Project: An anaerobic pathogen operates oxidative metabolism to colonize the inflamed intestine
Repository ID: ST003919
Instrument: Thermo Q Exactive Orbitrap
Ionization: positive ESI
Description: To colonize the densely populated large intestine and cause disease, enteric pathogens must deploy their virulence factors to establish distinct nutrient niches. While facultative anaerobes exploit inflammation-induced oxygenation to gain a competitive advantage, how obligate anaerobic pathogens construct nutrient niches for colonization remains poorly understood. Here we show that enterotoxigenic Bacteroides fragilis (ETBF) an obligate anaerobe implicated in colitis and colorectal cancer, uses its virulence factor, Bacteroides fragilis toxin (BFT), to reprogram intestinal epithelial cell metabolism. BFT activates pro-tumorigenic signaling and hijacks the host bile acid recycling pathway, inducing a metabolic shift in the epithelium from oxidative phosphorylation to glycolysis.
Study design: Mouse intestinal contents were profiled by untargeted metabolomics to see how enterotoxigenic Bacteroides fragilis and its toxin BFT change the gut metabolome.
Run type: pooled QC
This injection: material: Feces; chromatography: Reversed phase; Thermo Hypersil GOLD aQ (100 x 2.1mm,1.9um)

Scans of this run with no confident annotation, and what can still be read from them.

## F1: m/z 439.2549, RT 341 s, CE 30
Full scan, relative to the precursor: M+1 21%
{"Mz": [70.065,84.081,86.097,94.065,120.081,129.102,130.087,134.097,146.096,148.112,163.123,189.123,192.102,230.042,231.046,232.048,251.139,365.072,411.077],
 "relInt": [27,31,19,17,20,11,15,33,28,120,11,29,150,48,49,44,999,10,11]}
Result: Tentative formulas, best first: C21H35N4O6+ (score 0.67, explains 85%). Top candidate: [M+H]+ of C21H34N4O6. Under C21H35N4O6+: fragments: 251.139 C13H19N2O3+, 192.102 C11H14NO2+, 148.112 C10H14N+.

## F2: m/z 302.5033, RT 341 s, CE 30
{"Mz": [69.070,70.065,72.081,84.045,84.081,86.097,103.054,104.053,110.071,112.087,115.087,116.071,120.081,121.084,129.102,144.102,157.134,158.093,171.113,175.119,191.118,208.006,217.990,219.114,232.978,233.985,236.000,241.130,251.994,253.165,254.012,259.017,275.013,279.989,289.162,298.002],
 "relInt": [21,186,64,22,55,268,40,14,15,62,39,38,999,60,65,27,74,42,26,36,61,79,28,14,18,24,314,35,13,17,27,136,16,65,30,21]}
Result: By mass alone: 86.097 C5H12N+, 84.081 C5H10N+, 72.081 C4H10N+, 70.065 C4H8N+. Possible markers: 86.097 (leucine or isoleucine immonium), 70.065 (proline immonium).

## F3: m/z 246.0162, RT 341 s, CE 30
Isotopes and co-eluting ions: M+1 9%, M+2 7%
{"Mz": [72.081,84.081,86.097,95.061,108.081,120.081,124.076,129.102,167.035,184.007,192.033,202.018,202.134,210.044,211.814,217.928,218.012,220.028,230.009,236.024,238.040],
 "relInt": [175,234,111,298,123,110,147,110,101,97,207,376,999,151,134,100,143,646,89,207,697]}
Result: Ion formula C10H9KNO4+; adduct and structure open. Another ion of the same compound would help confirm this. Much of the strong signal is not assigned to this ion.

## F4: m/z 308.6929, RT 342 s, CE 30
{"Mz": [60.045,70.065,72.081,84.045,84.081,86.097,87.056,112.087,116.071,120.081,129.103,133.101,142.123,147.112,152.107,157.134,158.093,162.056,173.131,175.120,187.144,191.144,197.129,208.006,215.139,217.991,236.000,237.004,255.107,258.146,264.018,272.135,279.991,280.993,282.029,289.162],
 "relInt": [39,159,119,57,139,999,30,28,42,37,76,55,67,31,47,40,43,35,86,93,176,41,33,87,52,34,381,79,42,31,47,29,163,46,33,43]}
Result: By mass alone: 86.097 C5H12N+, 84.081 C5H10N+, 84.045 C4H6NO+, 72.081 C4H10N+, 70.065 C4H8N+. Possible markers: 86.097 (leucine or isoleucine immonium), 70.065 (proline immonium).

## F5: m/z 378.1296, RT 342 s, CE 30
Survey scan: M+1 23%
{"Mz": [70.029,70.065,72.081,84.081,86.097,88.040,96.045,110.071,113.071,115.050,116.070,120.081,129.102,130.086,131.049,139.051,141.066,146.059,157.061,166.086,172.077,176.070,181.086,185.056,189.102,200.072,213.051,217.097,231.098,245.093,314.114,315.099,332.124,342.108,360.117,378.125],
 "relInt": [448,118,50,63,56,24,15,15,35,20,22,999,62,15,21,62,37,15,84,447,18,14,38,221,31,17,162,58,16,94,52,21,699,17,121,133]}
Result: Ion formula probably C17H20N3O7+. (p = 0.81).
Fragment ions: 378.125 C17H20N3O7+ precursor; 332.124 C16H18N3O5+ (CH2O2 lost); 314.114 C16H16N3O4+ (CH2O2 + H2O lost); 245.093 C13H13N2O3+; 217.097 C12H13N2O2+; 213.051 C8H9N2O5+; 185.056 C7H9N2O4+; 166.086 C9H12NO2+; 157.061 C6H9N2O3+; 139.051 C6H7N2O2+; 129.102 C6H13N2O+; 120.081 C8H10N+; 86.097 C5H12N+; 84.081 C5H10N+; 72.081 C4H10N+; 70.065 C4H8N+; 70.029 C3H4NO+

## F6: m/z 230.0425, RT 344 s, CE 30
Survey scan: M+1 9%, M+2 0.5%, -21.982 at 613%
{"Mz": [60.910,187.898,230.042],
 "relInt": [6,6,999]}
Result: Ion formula C10H9NNaO4+; adduct and structure open. Another ion of the same compound would help confirm this.

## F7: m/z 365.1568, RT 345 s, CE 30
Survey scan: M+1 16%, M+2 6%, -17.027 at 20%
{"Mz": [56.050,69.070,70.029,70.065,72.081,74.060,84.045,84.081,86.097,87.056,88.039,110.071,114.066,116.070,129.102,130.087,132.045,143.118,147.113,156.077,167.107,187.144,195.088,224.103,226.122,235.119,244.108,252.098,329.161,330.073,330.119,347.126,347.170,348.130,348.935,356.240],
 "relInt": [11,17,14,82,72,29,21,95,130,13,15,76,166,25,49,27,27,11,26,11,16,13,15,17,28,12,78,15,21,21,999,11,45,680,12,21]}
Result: Neutral losses: NH3 to 348.130, H2O + NH3 to 330.119. Tentative formulas, best first: C15H21N6O5+ (score 0.76, explains 91%). Top candidate: [M+H]+ of C15H20N6O5. Under C15H21N6O5+: fragments: 348.130 C15H18N5O5+, 330.119 C15H16N5O4+, 244.108 C13H14N3O2+, 129.102 C6H13N2O+, 114.066 C4H8N3O+, 110.071 C5H8N3+, 86.097 C5H12N+, 84.081 C5H10N+, 72.081 C4H10N+, 70.065 C4H8N+.

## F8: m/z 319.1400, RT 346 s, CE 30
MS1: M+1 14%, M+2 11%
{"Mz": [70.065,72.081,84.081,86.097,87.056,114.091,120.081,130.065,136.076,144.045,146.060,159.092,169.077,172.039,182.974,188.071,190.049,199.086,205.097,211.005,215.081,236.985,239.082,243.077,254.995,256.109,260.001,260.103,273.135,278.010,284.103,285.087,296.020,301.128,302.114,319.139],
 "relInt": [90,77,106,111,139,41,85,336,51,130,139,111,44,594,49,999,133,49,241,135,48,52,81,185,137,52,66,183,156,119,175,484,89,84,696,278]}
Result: Likely Asn-Trp, NC(=O)CC(N)C(=O)NC(Cc1c[nH]c2ccccc12)C(=O)O or a close isomer (C15H18N4O4, [M+H]+). (p = 0.71).
Candidates for C15H18N4O4 [M+H]+, with the chance of each: Asn-Trp, NC(=O)CC(N)C(=O)NC(Cc1c[nH]c2ccccc12)C(=O)O: 0.71; something else: 0.29
Fragment ions: 319.139 C15H19N4O4+ precursor; 302.114 C15H16N3O4+ (NH3 lost); 284.103 C15H14N3O3+ (H2O + NH3 lost); 273.135 C14H17N4O2+ (CH2O2 lost); 260.103 C13H14N3O3+ (C2H5NO lost); 256.109 C14H14N3O2+ (CH5NO2 lost); 243.077 C13H11N2O3+ (C2H8N2O lost); 239.082 C14H11N2O2+ (CH8N2O2 lost); 215.081 C12H11N2O2+; 205.097 C11H13N2O2+; 199.086 C12H11N2O+; 190.049 C10H8NO3+; 188.071 C11H10NO2+; 172.039 C10H6NO2+; 169.077 C11H9N2+; 159.092 C10H11N2+; 146.060 C9H8NO+; 144.045 C9H6NO+; 136.076 C8H10NO+; 130.065 C9H8N+; 120.081 C8H10N+; 114.091 C6H12NO+; 87.056 C3H7N2O+; 86.097 C5H12N+; 84.081 C5H10N+; 72.081 C4H10N+; 70.065 C4H8N+

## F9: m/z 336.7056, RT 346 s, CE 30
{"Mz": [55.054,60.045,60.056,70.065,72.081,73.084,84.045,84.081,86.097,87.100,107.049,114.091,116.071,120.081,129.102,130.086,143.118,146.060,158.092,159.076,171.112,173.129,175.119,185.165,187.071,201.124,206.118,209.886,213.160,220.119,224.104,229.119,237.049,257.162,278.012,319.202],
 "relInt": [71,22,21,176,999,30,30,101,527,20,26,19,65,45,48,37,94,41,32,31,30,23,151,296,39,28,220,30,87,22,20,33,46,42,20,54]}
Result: By mass alone: 116.071 C5H10NO2+, 86.097 C5H12N+, 84.081 C5H10N+, 72.081 C4H10N+, 70.065 C4H8N+, 55.054 C4H7+. Possible markers: 86.097 (leucine or isoleucine immonium), 70.065 (proline immonium). The spectrum may be mixed.

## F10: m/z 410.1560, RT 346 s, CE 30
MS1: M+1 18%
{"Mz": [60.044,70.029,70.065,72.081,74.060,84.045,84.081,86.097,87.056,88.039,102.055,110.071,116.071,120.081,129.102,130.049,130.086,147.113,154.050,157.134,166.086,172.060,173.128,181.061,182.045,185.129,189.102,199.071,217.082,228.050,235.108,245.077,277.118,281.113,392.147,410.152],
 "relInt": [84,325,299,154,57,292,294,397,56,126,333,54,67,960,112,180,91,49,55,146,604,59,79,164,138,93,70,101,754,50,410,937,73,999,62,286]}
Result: [M+H]+ of C18H23N3O8; a weak lead is Asp-Glu-Phe, NC(CC(=O)O)C(=O)NC(CCC(=O)O)C(=O)NC(Cc1ccccc1)C(=O)O or something close to it. (p = 0.52).
Candidates for C18H23N3O8 [M+H]+, with the chance of each: Asp-Glu-Phe, NC(CC(=O)O)C(=O)NC(CCC(=O)O)C(=O)NC(Cc1ccccc1)C(=O)O: 0.28; Glu-Asp-Phe, NC(CCC(=O)O)C(=O)NC(CC(=O)O)C(=O)NC(Cc1ccccc1)C(=O)O: 0.12; something else: 0.60
Fragment ions: 410.152 C18H24N3O8+ precursor; 281.113 C13H17N2O5+; 277.118 C14H17N2O4+; 245.077 C9H13N2O6+; 235.108 C12H15N2O3+; 228.050 C9H10NO6+; 217.082 C8H13N2O5+; 199.071 C8H11N2O4+; 189.102 C11H13N2O+; 185.129 C9H17N2O2+; 182.045 C8H8NO4+; 181.061 C8H9N2O3+; 173.128 C8H17N2O2+; 172.060 C7H10NO4+; 166.086 C9H12NO2+; 157.134 C8H17N2O+; 154.050 C7H8NO3+; 147.113 C6H15N2O2+; 130.086 C6H12NO2+; 130.049 C5H8NO3+; 129.102 C6H13N2O+; 120.081 C8H10N+; 116.071 C5H10NO2+; 110.071 C5H8N3+; 102.055 C4H8NO2+; 88.039 C3H6NO2+; 87.056 C3H7N2O+; 86.097 C5H12N+; 84.081 C5H10N+; 84.045 C4H6NO+; 74.060 C3H8NO+; 72.081 C4H10N+; 70.065 C4H8N+; 70.029 C3H4NO+; 60.044 C2H6NO+

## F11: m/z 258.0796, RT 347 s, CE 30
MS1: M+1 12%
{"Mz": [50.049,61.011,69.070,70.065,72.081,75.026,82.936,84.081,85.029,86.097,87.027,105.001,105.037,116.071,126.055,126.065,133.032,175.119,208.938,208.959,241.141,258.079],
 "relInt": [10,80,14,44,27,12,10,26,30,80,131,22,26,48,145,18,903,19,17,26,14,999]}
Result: Tentative formulas, best first: C11H16NO4S+ (score 0.79, explains 83%). Under C11H16NO4S+: fragments: 133.032 C5H9O2S+, 126.055 C6H8NO2+, 116.071 C5H10NO2+, 87.027 C4H7S+, 86.097 C5H12N+, 70.065 C4H8N+, 61.011 C2H5S+.

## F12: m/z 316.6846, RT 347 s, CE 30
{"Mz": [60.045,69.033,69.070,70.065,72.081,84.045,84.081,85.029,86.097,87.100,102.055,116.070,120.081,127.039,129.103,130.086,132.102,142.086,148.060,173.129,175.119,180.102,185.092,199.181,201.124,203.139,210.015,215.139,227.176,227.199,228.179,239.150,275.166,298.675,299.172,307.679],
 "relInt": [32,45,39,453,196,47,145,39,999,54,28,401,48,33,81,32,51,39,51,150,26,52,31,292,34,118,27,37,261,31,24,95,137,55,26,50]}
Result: By mass alone: 116.070 C5H10NO2+, 86.097 C5H12N+, 84.081 C5H10N+, 72.081 C4H10N+, 70.065 C4H8N+. Possible markers: 86.097 (leucine or isoleucine immonium), 70.065 (proline immonium). The spectrum may be mixed.

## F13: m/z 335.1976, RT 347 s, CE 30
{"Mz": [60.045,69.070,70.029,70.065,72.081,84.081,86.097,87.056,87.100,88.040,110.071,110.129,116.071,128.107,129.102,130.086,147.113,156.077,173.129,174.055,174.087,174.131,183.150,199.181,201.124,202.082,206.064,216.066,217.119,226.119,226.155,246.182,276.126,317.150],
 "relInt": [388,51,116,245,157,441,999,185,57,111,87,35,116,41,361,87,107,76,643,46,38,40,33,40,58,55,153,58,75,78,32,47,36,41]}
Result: By mass alone: 173.129 C8H17N2O2+, 156.077 C6H10N3O2+, 147.113 C6H15N2O2+, 130.086 C6H12NO2+, 129.102 C6H13N2O+, 116.071 C5H10NO2+, 110.071 C5H8N3+, 88.040 C3H6NO2+, 87.056 C3H7N2O+, 86.097 C5H12N+, 84.081 C5H10N+, 72.081 C4H10N+, 70.065 C4H8N+, 70.029 C3H4NO+, 69.070 C5H9+, 60.045 C2H6NO+. Possible markers: 86.097 (leucine or isoleucine immonium), 84.081 (lysine or pipecolate immonium), 70.065 (proline immonium). The spectrum may be mixed.

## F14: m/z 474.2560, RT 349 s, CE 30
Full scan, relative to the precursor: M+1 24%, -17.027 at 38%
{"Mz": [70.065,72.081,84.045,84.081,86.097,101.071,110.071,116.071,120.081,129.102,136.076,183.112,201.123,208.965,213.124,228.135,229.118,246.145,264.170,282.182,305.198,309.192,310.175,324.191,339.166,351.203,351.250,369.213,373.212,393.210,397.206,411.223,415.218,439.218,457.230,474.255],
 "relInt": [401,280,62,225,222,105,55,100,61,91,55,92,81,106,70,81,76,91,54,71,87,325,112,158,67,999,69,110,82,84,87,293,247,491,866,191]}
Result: Ion formula probably C20H36N5O8+. (p = 0.63).
Fragment ions: 474.255 C20H36N5O8+ precursor; 457.230 C20H33N4O8+ (NH3 lost); 439.218 C20H31N4O7+ (H2O + NH3 lost); 415.218 C18H31N4O7+ (C2H5NO lost); 411.223 C19H31N4O6+ (CH5NO2 lost); 369.213 C17H29N4O5+; 339.166 C15H23N4O5+; 324.191 C16H26N3O4+; 310.175 C15H24N3O4+; 305.198 C16H25N4O2+; 264.170 C14H22N3O2+; 246.145 C10H20N3O4+; 229.118 C10H17N2O4+; 228.135 C10H18N3O3+; 213.124 C10H17N2O3+; 201.123 C9H17N2O3+; 183.112 C9H15N2O2+; 136.076 C8H10NO+; 129.102 C6H13N2O+; 120.081 C8H10N+; 116.071 C5H10NO2+; 110.071 C5H8N3+; 101.071 C4H9N2O+; 86.097 C5H12N+; 84.081 C5H10N+; 84.045 C4H6NO+; 72.081 C4H10N+; 70.065 C4H8N+

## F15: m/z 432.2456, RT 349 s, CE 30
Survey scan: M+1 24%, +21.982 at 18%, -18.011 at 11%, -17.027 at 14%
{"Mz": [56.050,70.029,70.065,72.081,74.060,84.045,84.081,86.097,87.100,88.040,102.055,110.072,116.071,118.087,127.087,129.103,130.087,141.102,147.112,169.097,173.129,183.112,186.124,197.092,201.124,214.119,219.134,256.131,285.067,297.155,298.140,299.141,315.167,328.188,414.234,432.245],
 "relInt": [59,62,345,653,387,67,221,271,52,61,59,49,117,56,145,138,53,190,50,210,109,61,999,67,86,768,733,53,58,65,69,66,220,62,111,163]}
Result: Likely formula C18H33N5O7 ([M+H]+, ion C18H34N5O7+). (p = 0.89).
Candidates for C18H33N5O7 [M+H]+, with the chance of each: CC(C)CC(NC(=O)C(NC(=O)C(N)CC(N)=O)C(C)C)C(=O)NC(CO)C(=O)O (in silico): 0.12; something else: 0.88
Fragment ions: 432.245 C18H34N5O7+ precursor; 414.234 C18H32N5O6+ (H2O lost); 315.167 C13H23N4O5+; 298.140 C13H20N3O5+; 297.155 C13H21N4O4+; 219.134 C9H19N2O4+; 214.119 C9H16N3O3+; 201.124 C9H17N2O3+; 197.092 C9H13N2O3+; 186.124 C8H16N3O2+; 173.129 C8H17N2O2+; 169.097 C8H13N2O2+; 147.112 C6H15N2O2+; 141.102 C7H13N2O+; 130.087 C6H12NO2+; 129.103 C6H13N2O+; 127.087 C6H11N2O+; 118.087 C5H12NO2+; 116.071 C5H10NO2+; 110.072 C5H8N3+; 102.055 C4H8NO2+; 88.040 C3H6NO2+; 86.097 C5H12N+; 84.081 C5H10N+; 84.045 C4H6NO+; 74.060 C3H8NO+; 72.081 C4H10N+; 70.065 C4H8N+; 70.029 C3H4NO+; 56.050 C3H6N+

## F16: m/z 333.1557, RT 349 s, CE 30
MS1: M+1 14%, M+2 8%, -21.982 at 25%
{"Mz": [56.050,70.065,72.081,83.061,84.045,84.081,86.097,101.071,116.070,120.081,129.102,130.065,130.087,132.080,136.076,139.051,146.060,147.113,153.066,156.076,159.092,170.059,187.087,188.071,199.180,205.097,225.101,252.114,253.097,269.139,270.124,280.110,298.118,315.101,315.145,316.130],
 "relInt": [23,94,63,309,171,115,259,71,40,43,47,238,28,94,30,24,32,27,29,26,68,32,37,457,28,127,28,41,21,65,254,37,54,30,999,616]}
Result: [M+H]+ of C16H20N4O4; a weak lead is Glutaminyl-tryptophan, NC(=O)CCC(N)C(=O)NC(Cc1c[nH]c2ccccc12)C(=O)O or something close to it. Class: Carboxylic acids and derivatives. (p = 0.64).
Candidates for C16H20N4O4 [M+H]+, with the chance of each: Glutaminyl-tryptophan, NC(=O)CCC(N)C(=O)NC(Cc1c[nH]c2ccccc12)C(=O)O: 0.64; NC(=O)C(N)CCC(=O)NC(Cc1c[nH]c2ccccc12)C(=O)O: 0.04; something else: 0.32
Fragment ions: 316.130 C16H18N3O4+ (NH3 lost); 315.145 C16H19N4O3+ (H2O lost); 298.118 C16H16N3O3+ (H2O + NH3 lost); 270.124 C15H16N3O2+ (CH5NO2 lost); 205.097 C11H13N2O2+; 188.071 C11H10NO2+; 159.092 C10H11N2+; 132.080 C9H10N+; 130.065 C9H8N+; 129.102 C6H13N2O+; 120.081 C8H10N+; 101.071 C4H9N2O+; 86.097 C5H12N+; 84.081 C5H10N+; 84.045 C4H6NO+; 83.061 C4H7N2+; 72.081 C4H10N+; 70.065 C4H8N+
